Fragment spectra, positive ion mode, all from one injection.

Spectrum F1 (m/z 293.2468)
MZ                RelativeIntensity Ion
81.0700           100               C6H9+
95.0855           83                C7H11+ loss of C12H22O2
67.0546           60                C5H7+
109.1012          46                C8H13+ loss of C11H20O2
123.1168          30                C9H15+ loss of C10H18O2
293.2475          21                C19H33O2+ (precursor)
121.1010          20                C9H13+ loss of C10H20O2
93.0700           18                C7H9+
261.2209          18                C18H29O+ loss of CH4O
107.0856          17                C8H11+ loss of C11H22O2
69.0702           17                C5H9+
131.0852          14                C10H11+ loss of C9H22O2
151.1119          13                C10H15O+ loss of C9H18O
137.1324          12                C10H17+ loss of C9H16O2
173.1327          11
91.0543           7                 C7H7+
83.0857           7                 C6H11+
159.1168          7                 C12H15+ loss of C7H18O2
55.0548           6                 C4H7+
123.0804          6                 C8H11O+ loss of C11H22O
243.2103          6                 C18H27+ loss of CH6O2
105.0701          6                 C8H9+ loss of C11H24O2
135.1168          6                 C10H15+ loss of C9H18O2
95.0491           6                 C6H7O+ loss of C13H26O
177.1279          5                 C12H17O+ loss of C7H16O
137.0960          5                 C9H13O+ loss of C10H20O
163.1484          5                 C12H19+ loss of C7H14O2
149.0962          5                 C10H13O+ loss of C9H20O
145.1010          5                 C11H13+ loss of C8H20O2
275.2004          5
57.0703           5                 C4H9+
161.1327          5                 C12H17+ loss of C7H16O2
79.0544           5                 C6H7+
119.0853          5                 C9H11+ loss of C10H22O2
183.1177          5
147.1172          5                 C11H15+ loss of C8H18O2
Assignment: Tentatively the lipid FA 18:3 methyl ester (C19H32O2, [M+H]+). Confidence 0.84. tR 324 s.

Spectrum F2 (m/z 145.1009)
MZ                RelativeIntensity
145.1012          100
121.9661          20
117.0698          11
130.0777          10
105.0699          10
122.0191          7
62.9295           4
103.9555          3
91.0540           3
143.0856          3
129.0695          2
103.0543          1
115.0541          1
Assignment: Ion formula C11H13+; adduct and structure open. tR 325 s.

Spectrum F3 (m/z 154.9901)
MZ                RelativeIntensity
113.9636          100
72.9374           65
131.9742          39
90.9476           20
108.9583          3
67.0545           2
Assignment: Likely inorganic or metal-containing ion. Confidence 0.80. tR 326 s.

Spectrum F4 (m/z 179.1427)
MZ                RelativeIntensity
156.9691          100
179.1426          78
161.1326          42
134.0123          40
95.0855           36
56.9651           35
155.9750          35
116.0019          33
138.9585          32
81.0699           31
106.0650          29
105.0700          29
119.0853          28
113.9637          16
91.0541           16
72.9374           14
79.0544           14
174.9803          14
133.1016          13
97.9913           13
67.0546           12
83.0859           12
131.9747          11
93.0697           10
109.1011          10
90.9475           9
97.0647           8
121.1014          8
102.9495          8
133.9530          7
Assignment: Ion formula C12H19O+; adduct and structure open. Much of the strong signal is not assigned to this ion. tR 329 s.

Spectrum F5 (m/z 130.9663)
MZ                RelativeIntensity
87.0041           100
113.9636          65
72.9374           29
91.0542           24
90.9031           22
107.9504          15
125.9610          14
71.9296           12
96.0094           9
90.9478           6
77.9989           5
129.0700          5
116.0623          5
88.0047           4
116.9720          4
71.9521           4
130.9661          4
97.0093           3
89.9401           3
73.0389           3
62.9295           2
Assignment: Likely inorganic or metal-containing ion. Confidence 0.80. tR 331 s.

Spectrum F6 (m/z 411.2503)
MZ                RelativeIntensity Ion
411.2489          100               C24H36NaO4+ (precursor)
159.1168          13                C12H15+
161.1326          10                C12H17+
147.1167          4                 C11H15+
173.1321          4                 C13H17+
81.0700           4                 C6H9+
382.9454          3
109.1011          3                 C8H13+
77.9717           2
Assignment: Tentative composition C24H36NaO4+. Confidence 0.57. tR 331 s.
Structure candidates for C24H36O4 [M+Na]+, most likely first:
  CC(=O)OCC(=O)C1C(C)CC2C3CC=C4CC(O)CCC4(C)C3CCC21C: 0.17
  CCOC(=O)CC(=O)C1CCC2C3CC=C4CC(O)CCC4(C)C3CCC12C: 0.03
  none of these: 0.80

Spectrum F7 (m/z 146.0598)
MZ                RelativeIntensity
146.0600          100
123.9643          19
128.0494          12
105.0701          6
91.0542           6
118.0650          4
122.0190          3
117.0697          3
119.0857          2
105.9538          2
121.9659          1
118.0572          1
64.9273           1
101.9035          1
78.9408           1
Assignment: Ion formula C9H8NO+; adduct and structure open. tR 335 s.

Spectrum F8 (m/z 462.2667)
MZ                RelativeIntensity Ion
126.0218          100               C2H8NO3S+
337.2528          54                C24H33O+ loss of C2H7NO3S
462.2657          50                C26H40NO4S+ (precursor)
319.2419          38                C24H31+ loss of C2H9NO4S
209.1320          34                C16H17+
227.1436          31                C16H19O+
159.1163          22                C12H15+
208.0637          21                C7H14NO4S+
199.1481          17                C15H19+
145.1010          14                C11H13+
185.1329          14                C14H17+
213.1636          13                C16H21+
227.1800          13                C17H23+
81.0699           12                C6H9+
241.1957          12                C18H25+
157.1012          7                 C12H13+
95.0855           7                 C7H11+
121.1010          7                 C9H13+
338.2564          6
211.1485          6                 C16H19+
119.0859          6                 C9H11+
107.0857          6                 C8H11+
197.1319          6                 C15H17+
109.1013          6                 C8H13+
147.1169          5                 C11H15+
215.1794          5                 C16H23+
223.1487          5                 C17H19+
123.1174          5                 C9H15+
183.1169          5                 C14H15+
133.1008          4                 C10H13+
161.1316          4                 C12H17+
187.1478          4                 C14H19+
143.0855          4                 C11H11+
173.1319          4                 C13H17+
320.2430          4
171.1163          4                 C13H15+
Assignment: Tentative composition C26H40NO4S+. Confidence 0.64. tR 336 s.

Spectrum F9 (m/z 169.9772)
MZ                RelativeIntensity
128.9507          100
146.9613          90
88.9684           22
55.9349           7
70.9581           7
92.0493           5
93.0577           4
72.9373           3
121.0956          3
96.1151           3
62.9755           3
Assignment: Likely inorganic or metal-containing ion. Confidence 0.80. tR 340 s.

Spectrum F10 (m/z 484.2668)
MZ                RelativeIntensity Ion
299.2579          100               C18H35O3+ loss of C3H8NO6P
88.0394           54                C3H6NO2+
106.0499          25                C3H8NO3+
155.0104          18                C3H8O5P+
57.0704           9                 C4H9+
95.0858           7                 C7H11+
379.2263          7
81.0700           6                 C6H9+
109.1013          5                 C8H13+
98.9843           5                 H4O4P+
417.1414          4
282.2928          4
162.9090          4
173.0212          4                 C3H10O6P+
69.0701           4
67.0547           4
373.2467          4
179.8616          4
85.1011           4
83.0855           3
Assignment: Tentatively the lipid LPS 15:0 (C21H42NO9P, [M+H]+). Confidence 0.64. tR 342 s.

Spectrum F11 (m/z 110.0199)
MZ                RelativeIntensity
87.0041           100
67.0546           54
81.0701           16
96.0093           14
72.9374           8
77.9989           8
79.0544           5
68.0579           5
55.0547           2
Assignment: Likely magnesium adduct ion: MgC2H4N3O+. This scan alone may not settle the call. Confidence 0.90. tR 342 s.

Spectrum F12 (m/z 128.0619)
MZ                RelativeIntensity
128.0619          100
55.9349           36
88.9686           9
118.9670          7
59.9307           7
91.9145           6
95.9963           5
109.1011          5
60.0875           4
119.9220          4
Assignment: Likely inorganic or metal-containing ion. Confidence 0.80. tR 343 s.

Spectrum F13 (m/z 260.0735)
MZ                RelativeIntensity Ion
245.0504          100               C13H11NO2S+•
260.0735          83                C14H14NO2S+ (precursor)
225.1326          21
147.1171          9
133.1012          8
161.1330          7
107.0856          5                 C8H11+ loss of C6H3NO2S
81.0700           4                 C6H9+ loss of C8H5NO2S
145.1012          4
95.0854           4
105.0696          4
93.0700           4
91.0542           4
246.0543          3
119.0858          3
228.0488          3
173.1329          3
67.0546           3
121.1018          2
230.0276          2
216.1276          2
201.1633          2
109.1007          2
Assignment: Ion C14H14NO2S+, likely [M+H]+ of C14H13NO2S; structure open. This scan alone may not settle the call. Confidence 0.76. tR 343 s.

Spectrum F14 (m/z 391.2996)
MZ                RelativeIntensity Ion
391.2983          100               C28H39O+ (precursor)
95.0855           19                C7H11+
173.1327          17                C13H17+
187.1479          17                C14H19+
121.1015          11                C9H13+
145.1014          10                C11H13+
161.1321          9                 C12H17+
159.1167          8                 C12H15+
111.0805          7                 C7H11O+
81.0701           7                 C6H9+
119.0851          7                 C9H11+
149.1331          7                 C11H17+
133.1013          7                 C10H13+
107.0857          6                 C8H11+
143.0875          6
123.0795          5                 C8H11O+
76.9787           5
201.1653          5
57.9366           4
Assignment: Tentative composition C28H39O+. Confidence 0.72. tR 347 s.

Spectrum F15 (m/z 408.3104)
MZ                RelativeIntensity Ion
355.2632          100               C24H35O2+ loss of 2 H2O + NH3
337.2520          42                C24H33O+ loss of H9NO3
373.2735          32                C24H37O3+ loss of H2O + NH3
243.2107          26                C18H27+ loss of C6H15NO4
356.2670          9
95.0855           9                 C7H11+
213.1633          9                 C16H21+ loss of C8H21NO4
319.2419          8                 C24H31+ loss of H11NO4
147.1170          8                 C11H15+
159.1167          8                 C12H15+
161.1327          8                 C12H17+
107.0856          8                 C8H11+
121.1013          7                 C9H13+
75.0265           6
135.1168          6                 C10H15+
145.1010          6                 C11H13+
81.0701           5                 C6H9+
119.0857          5                 C9H11+
109.1011          5                 C8H13+
133.1011          5                 C10H13+
408.3119          5                 C24H42NO4+ (precursor)
227.1794          5
149.1320          4                 C11H17+
211.1487          4                 C16H19+ loss of C8H23NO4
173.1323          4                 C13H17+
93.0699           4                 C7H9+
175.1478          4                 C13H19+
187.1480          4
338.2569          4
285.2217          4
92.0526           3
201.1636          3
289.2144          3
105.0698          2
123.1168          2
Assignment: Tentatively 7alpha-hydroxy-3-oxo-5beta-cholan-24-oate, CC(CCC(=O)O)C1CCC2C3C(O)CC4CC(=O)CCC4(C)C3CCC12C or a related isomer (C24H38O4, [M+NH4]+). Likely class: Steroids and steroid derivatives. Confidence 0.67. tR 348 s.
Structure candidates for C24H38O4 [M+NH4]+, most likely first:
  Apocholic acid, CC(CCC(=O)O)C1CCC2=C3CCC4CC(O)CCC4(C)C3CC(O)C21C: 0.30
  7alpha-hydroxy-3-oxo-5beta-cholan-24-oate, CC(CCC(=O)O)C1CCC2C3C(O)CC4CC(=O)CCC4(C)C3CCC12C: 0.12
  none of these: 0.58

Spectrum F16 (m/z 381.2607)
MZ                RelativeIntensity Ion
381.2619          100               C20H38NaO5+ (precursor)
173.1325          5                 C13H17+
121.1011          2                 C9H13+
159.1167          2                 C12H15+
147.1171          2                 C11H15+
363.3036          2
175.1486          2                 C13H19+
161.1324          2                 C12H17+
163.1483          1                 C12H19+
299.9688          1
95.0854           1                 C7H11+
273.7656          1
179.8318          1
91.9154           1
Assignment: Tentative composition C20H38NaO5+. This scan alone may not settle the call. Confidence 0.69. tR 348 s.

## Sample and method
Sample origin: Mus musculus
Mass spectrometer: Q Exactive
Study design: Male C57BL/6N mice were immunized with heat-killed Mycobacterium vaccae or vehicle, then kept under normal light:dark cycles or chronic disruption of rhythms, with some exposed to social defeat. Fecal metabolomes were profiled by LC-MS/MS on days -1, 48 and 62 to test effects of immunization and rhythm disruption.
Sample metadata: material: feces; treatment: heat-killed Mycobacterium vaccae immunization (vs vehicle); strain: C57BL/6N; time: day 48; latitude and longitude as deposited: 40.10 N, 107.25 W; setting: chronic disruption of rhythms; social defeat: SD; method: C18 reverse phase, positive mode, Q Exactive
Title: ONR Primary - Stool
Tags: GNPS, stool, sleep, metabolomics
